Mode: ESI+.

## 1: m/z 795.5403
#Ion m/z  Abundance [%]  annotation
143.0856  4
145.1011  5  C11H13+
157.1018  4
199.1481  5  C15H19+
209.1329  6  C16H17+
211.1489  4
225.1637  4  C17H21+
227.1432  7  C16H19O+
235.1483  11  C18H19+
245.1539  14  C16H21O2+
253.1589  13  C18H21O+
271.1693  27  C18H23O2+
285.1858  5  C19H25O2+
297.1850  6  C20H25O2+
311.2005  4
317.2264  18  C24H29+
335.2371  46  C24H31O+
353.2477  100  C24H33O2+
371.2585  39  C24H35O3+
389.2688  23  C24H37O4+
What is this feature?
Tentative composition C48H75O9+. Another ion of the same compound would help confirm this. Eluted at 4.0 min.

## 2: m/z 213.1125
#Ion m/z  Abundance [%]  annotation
73.0651  84  C4H9O+ (loss of C7H8O3)
81.0701  12  C6H9+ (loss of C5H8O4)
83.0858  15  C6H11+ (loss of C5H6O4)
93.0700  22  C7H9+ (loss of C4H8O4)
95.0855  18  C7H11+ (loss of C4H6O4)
97.0649  18  C6H9O+ (loss of C5H8O3)
105.0701  22  C8H9+ (loss of C3H8O4)
107.0856  17  C8H11+ (loss of C3H6O4)
109.0286  17  C6H5O2+ (loss of C5H12O2)
119.0856  34  C9H11+ (loss of C2H6O4)
124.0520  15  C7H8O2+•
125.0600  13  C7H9O2+ (loss of C4H8O2)
131.0858  15  C10H11+ (loss of CH6O4)
133.1012  17  C10H13+ (loss of CH4O4)
139.0390  53  C7H7O3+ (loss of C4H10O)
141.0546  97  C7H9O3+ (loss of C4H8O)
143.0856  19
145.1013  17
157.1014  54
171.1170  37
185.1327  12
213.1120  100  C11H17O4+ precursor
Best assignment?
Tentative composition C11H17O4+. Eluted at 3.7 min.

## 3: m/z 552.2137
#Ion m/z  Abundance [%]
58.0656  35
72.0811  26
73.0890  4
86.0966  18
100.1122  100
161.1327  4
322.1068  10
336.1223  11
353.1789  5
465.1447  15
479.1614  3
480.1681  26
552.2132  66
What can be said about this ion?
Fragments with one fitting formula: 100.1122 C6H14N+, 86.0966 C5H12N+, 72.0811 C4H10N+, 58.0656 C3H8N+. Eluted at 3.6 min.

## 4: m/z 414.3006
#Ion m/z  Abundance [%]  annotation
76.0396  68  C2H6NO2+
81.0701  25  C6H9+
83.0857  21  C6H11+
95.0856  23  C7H11+
97.1013  56  C7H13+
107.0856  35  C8H11+
109.1012  19  C8H13+
121.1011  21  C9H13+
125.0962  68  C8H13O+
133.1013  21  C10H13+
135.1168  22  C10H15+
147.1169  28  C11H15+
149.1326  24  C11H17+
158.0813  40  C7H12NO3+
161.1326  31  C12H17+
175.1482  24  C13H19+
189.1123  44
201.1638  44  C15H21+
215.1797  37  C16H23+ (loss of C10H17NO3)
321.2578  41  C24H33+ (loss of C2H7NO3)
339.2684  57  C24H35O+ (loss of C2H5NO2)
414.2987  100  C26H40NO3+ precursor
What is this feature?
Tentative composition C26H40NO3+. Eluted at 4.0 min.

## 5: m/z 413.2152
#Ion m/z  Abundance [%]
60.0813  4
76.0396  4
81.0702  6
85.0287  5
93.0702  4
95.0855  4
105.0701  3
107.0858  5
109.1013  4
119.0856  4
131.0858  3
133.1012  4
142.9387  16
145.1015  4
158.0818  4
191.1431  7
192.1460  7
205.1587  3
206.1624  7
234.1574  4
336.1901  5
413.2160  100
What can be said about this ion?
Fragments with one fitting formula: 158.0818 C7H12NO3+, 145.1015 C11H13+, 133.1012 C10H13+, 131.0858 C10H11+, 119.0856 C9H11+, 109.1013 C8H13+, 107.0858 C8H11+, 105.0701 C8H9+, 95.0855 C7H11+, 93.0702 C7H9+, 85.0287 C4H5O2+, 81.0702 C6H9+, 76.0396 C2H6NO2+. Commonly read as 85.0287 (the acylcarnitine marker), though other structures fit. Eluted at 3.7 min.

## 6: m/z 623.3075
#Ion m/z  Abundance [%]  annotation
138.0912  15  C8H12NO+
194.0666  7  C6H12NO6+
228.1051  8
287.1404  10
289.1525  9
299.1393  55  C17H19N2O3+
301.1548  41  C17H21N2O3+
305.1502  11  C16H21N2O4+
322.1073  13  C19H16NO4+
336.1218  37  C18H16N4O3+•
337.1266  21  C15H19N3O6+•
341.1448  8
401.6837  8
408.1921  11  C23H26N3O4+
422.2054  9
464.2196  9
466.1950  11
468.2142  100  C25H30N3O6+ (loss of C8H13NO2)
480.2138  9  C26H30N3O6+ (loss of C7H13NO2)
482.2279  14  C26H32N3O6+ (loss of C7H11NO2)
587.2929  10
605.2966  12  C33H41N4O7+ (loss of H2O)
Annotation?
Tentative composition C33H43N4O8+. Eluted at 3.9 min.

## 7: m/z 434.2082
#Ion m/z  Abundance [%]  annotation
109.1016  3
144.0445  100  C9H6NO+
148.0757  15  C9H10NO+
166.0865  21  C9H12NO2+
192.0668  3
247.1234  5  C17H15N2+ (loss of C8H13NO4)
273.1597  8  C16H21N2O2+ (loss of C9H7NO2)
291.1136  5  C18H15N2O2+ (loss of C7H13NO2)
291.1711  10  C16H23N2O3+ (loss of C9H5NO)
309.1237  17  C18H17N2O3+ (loss of C7H11NO)
336.1247  5
411.2203  7
416.2502  6
434.2125  5  C25H28N3O4+ precursor
Identity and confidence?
Likely formula C25H27N3O4 ([M+H]+, ion C25H28N3O4+). Eluted at 3.7 min.

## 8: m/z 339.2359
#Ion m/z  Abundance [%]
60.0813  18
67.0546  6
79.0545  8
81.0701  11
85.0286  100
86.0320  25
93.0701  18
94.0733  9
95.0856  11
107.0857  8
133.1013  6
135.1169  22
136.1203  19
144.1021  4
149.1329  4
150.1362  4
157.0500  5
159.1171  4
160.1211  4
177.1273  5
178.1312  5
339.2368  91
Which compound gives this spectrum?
Fragments with one fitting formula: 135.1169 C10H15+, 133.1013 C10H13+, 107.0857 C8H11+, 95.0856 C7H11+, 93.0701 C7H9+, 85.0286 C4H5O2+, 81.0701 C6H9+, 79.0545 C6H7+, 67.0546 C5H7+, 60.0813 C3H10N+. Commonly read as 85.0286 (the acylcarnitine marker), though other structures fit. Eluted at 3.9 min.

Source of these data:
Organism: Homo sapiens
Acquired on: Q Exactive
Preparation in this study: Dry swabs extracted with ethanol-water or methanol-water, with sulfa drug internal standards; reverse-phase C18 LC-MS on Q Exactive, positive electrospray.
Run details: method: C18 reverse phase, positive ESI, Q Exactive; extract: ethanol-water (9:1); treatment: bacteriophage therapy with antibiotics; material: feces swab; clinical group: Staphylococcus aureus device infection; time: day 3
Study: Bacteriophage
